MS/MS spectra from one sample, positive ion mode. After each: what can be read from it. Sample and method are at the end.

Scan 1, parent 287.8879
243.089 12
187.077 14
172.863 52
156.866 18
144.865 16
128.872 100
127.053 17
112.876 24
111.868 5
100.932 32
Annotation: Reads as inorganic or metal-containing ion. Confidence 0.80. Eluted at 0.5 min.

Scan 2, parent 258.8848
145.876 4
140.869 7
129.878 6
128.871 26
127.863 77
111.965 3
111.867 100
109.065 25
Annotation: Reads as inorganic or metal-containing ion. Confidence 0.80. Eluted at 0.5 min.

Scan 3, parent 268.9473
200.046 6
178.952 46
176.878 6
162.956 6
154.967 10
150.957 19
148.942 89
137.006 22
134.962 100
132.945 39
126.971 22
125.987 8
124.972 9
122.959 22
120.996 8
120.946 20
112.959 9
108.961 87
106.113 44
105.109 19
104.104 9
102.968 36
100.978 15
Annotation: Reads as inorganic or metal-containing ion. Confidence 0.80. Eluted at 0.7 min.

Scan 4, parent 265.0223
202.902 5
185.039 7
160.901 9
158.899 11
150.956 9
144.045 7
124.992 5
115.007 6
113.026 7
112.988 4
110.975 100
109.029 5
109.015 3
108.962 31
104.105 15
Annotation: By mass alone: 109.029 C6H5O2+. No confident formula. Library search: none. Eluted at 0.7 min.

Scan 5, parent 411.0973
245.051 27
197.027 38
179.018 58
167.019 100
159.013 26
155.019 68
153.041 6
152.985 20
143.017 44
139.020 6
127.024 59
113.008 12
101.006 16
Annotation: Tentative formulas, best first: C16H19N4O7S+, score 0.33. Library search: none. Eluted at 0.7 min.

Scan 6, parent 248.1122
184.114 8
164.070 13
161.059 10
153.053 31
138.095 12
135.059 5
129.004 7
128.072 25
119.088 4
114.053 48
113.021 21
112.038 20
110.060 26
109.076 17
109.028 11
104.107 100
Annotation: By mass alone: 109.076 C6H9N2+, 104.107 C5H14NO+. No confident formula. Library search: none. Eluted at 1.1 min.

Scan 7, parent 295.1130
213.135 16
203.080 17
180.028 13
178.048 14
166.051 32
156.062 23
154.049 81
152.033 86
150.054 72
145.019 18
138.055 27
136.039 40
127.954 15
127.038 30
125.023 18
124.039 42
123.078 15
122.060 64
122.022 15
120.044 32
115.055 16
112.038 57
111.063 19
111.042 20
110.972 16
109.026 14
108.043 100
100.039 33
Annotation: By mass alone: 138.055 C7H8NO2+, 100.039 C4H6NO2+. No confident formula. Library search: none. Eluted at 1.2 min.

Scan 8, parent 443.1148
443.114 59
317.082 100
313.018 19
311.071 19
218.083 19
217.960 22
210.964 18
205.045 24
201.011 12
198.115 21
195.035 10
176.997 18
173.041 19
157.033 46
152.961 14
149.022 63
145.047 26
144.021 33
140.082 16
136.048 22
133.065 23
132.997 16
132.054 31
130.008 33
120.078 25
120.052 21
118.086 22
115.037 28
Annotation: Losses from the precursor: C5H8O4 to 311.071. By mass alone: 118.086 C5H12NO2+. No confident formula. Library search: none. Eluted at 1.3 min.

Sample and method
Sample origin: Oldenlandia diffusa
Acquired on: 6545 Q-TOF LC/MS
Study design: Herbal medicine extract of Oldenlandia diffusa (BHSSC) was prepared with 50% ethanol and profiled by LC-Q-TOF in positive ion mode. Five replicate data-dependent acquisition runs are provided with no comparison groups.
Preparation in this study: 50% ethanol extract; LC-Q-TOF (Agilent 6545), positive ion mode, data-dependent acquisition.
This injection: material: herbal medicine (traditional Chinese medicine) extract; extract: 50% ethanol
Project: TCM BHSSC 50% EtOH extract Positive ion data
